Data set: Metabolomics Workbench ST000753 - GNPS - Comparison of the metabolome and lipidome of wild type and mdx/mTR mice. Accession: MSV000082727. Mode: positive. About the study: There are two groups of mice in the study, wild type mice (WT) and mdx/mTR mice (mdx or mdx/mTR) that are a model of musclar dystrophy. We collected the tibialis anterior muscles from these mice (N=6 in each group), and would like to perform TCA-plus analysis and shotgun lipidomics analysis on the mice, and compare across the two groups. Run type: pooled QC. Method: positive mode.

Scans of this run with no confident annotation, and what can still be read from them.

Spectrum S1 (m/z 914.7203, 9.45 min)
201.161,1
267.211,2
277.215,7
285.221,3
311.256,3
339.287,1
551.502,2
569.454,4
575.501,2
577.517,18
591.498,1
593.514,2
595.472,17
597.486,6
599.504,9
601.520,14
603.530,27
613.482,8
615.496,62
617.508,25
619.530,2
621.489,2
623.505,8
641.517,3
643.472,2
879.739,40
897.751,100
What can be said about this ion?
Ion formula probably C59H96NO6+.

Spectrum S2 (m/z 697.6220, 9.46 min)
59.064,6
369.342,3
370.368,2 C23H48NO2+
400.369,2 C28H48O+•
433.366,2 C28H49O3+
506.550,1
580.544,2 C40H70NO+
581.236,1
582.545,9 C39H70N2O+•
630.647,2
662.628,3
662.677,1
680.627,2
697.629,100 precursor
Annotation?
Ion formula probably C45H81N2O3+. This ion alone may not settle the call. Confidence 0.78.

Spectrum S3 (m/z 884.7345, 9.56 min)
184.073,5
261.219,4
549.491,5
573.488,57 C37H65O4+
575.502,100 C37H67O4+
577.518,10 C37H69O4+
597.484,5 C39H65O4+
599.500,13 C39H67O4+
600.483,3
600.510,9
601.516,12 C39H69O4+
602.519,6
605.546,6 C39H73O4+
606.549,6
611.459,7
625.519,6 C41H69O4+
849.684,9
866.784,5
867.707,39 C55H95O7+
Which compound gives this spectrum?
Ion formula probably C55H98NO7+.

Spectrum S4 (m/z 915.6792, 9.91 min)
88.112,32
89.071,2
89.115,3
281.051,3
341.018,2
355.069,9
356.069,2
371.099,8
429.091,4
445.121,4
599.506,3
600.504,6
601.521,15 C39H69O4+
602.522,34 C41H71K+•
603.536,51 C39H71O4+
604.538,100 C39H72O4+•
615.496,3
616.504,7
618.521,2
849.688,6
898.749,38
912.868,4
Which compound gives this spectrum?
Ion formula probably C57H96KO6+.

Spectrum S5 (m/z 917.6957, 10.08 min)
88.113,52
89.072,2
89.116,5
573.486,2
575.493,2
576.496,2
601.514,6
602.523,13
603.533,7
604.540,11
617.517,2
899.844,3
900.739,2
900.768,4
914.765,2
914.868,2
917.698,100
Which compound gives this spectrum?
Composition C57H98KO6+; not identified further. This ion alone may not settle the call.

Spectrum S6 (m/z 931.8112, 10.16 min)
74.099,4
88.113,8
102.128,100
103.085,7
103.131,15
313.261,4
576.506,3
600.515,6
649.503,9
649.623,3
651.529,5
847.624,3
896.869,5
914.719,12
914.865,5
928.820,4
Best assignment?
Low-mass fragments fit 102.128 C6H16N+, 88.113 C5H14N+.

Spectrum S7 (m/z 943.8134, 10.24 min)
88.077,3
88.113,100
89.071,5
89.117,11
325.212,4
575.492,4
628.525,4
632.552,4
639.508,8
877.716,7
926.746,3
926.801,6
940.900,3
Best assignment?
Low-mass fragments fit 89.071 C3H9N2O+, 88.113 C5H14N+.

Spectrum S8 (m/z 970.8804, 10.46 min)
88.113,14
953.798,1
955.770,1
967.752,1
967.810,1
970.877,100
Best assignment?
Ion formula probably C62H116NO6+. Confidence 0.80.

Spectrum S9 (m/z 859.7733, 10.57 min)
265.254,1
313.273,1
339.292,1
529.490,1
547.503,1
551.491,1
552.521,1
561.519,1
564.541,1
575.486,1
575.508,2
576.490,1
577.517,45 C37H69O4+
578.522,2
579.531,5 C37H71O4+
603.531,28 C39H71O4+
605.550,1
758.568,1
841.769,3
842.759,1
851.780,1
857.025,1
859.774,100 precursor
What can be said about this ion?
Ion formula probably C55H103O6+.

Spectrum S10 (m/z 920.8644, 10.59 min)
59.062,1
88.112,11
575.506,1
577.514,2
578.519,2
599.533,1
603.524,1
604.532,2
605.554,1 C39H73O4+
860.781,2 C55H104O6+•
885.752,1
885.907,1
903.828,1
903.882,2
920.856,100 precursor
What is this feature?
Ion formula probably C58H114NO6+. This spectrum alone may not be enough to confirm it. Confidence 0.79.

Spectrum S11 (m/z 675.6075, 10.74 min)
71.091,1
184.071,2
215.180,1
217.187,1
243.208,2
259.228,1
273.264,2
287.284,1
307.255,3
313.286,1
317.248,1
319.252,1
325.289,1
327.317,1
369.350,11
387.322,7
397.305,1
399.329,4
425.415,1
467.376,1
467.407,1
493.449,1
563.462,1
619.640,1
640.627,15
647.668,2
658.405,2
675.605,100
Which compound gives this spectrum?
Ion formula probably C47H79O2+.

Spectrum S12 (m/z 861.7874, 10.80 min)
537.531,1
538.515,1
562.497,2
562.517,1
563.521,1
563.551,1
564.518,2
564.551,5
566.583,4
574.497,3 C37H66O4+•
577.520,18 C37H69O4+
578.518,7
579.531,26 C37H71O4+
587.550,3
588.547,4 C39H72O3+•
601.516,2
602.509,2
604.490,1
604.529,2
604.547,7
605.547,22 C39H73O4+
801.468,2
826.834,3
844.627,2
844.775,5
844.878,2
857.726,3
861.786,100 precursor
Identity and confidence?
Ion formula probably C55H105O6+.

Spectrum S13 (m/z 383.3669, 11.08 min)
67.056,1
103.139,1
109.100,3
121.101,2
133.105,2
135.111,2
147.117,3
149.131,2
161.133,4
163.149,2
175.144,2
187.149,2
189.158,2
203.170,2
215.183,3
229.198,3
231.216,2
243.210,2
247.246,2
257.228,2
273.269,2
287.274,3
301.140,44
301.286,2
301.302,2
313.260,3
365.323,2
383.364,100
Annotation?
Low-mass fragments fit 161.133 C12H17+, 147.117 C11H15+, 109.100 C8H13+.

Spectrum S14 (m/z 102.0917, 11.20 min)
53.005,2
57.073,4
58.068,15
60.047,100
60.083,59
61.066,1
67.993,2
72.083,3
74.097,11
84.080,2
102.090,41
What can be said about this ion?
Ion formula probably C5H12NO+.

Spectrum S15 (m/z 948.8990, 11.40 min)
369.350,18 C27H45+
549.480,8
549.503,3
563.504,5 C36H67O4+
577.520,23 C37H69O4+
579.543,7
605.549,5 C39H73O4+
647.607,3
649.599,100
650.590,11
651.606,55
663.612,3
663.639,4
675.630,50 C44H83O4+
677.631,10
689.637,3
703.667,7
895.926,3
913.783,5
913.934,4
931.698,4
931.797,4
931.893,3
Annotation?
Ion formula probably C60H118NO6+. A better scan would help confirm this. Confidence 0.90.

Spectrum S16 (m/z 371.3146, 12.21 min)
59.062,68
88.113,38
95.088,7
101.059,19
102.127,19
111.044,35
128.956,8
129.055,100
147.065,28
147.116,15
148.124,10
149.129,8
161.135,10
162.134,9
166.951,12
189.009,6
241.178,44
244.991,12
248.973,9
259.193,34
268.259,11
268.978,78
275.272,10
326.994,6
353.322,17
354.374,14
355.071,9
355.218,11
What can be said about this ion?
Composition C22H43O4+; not identified further.
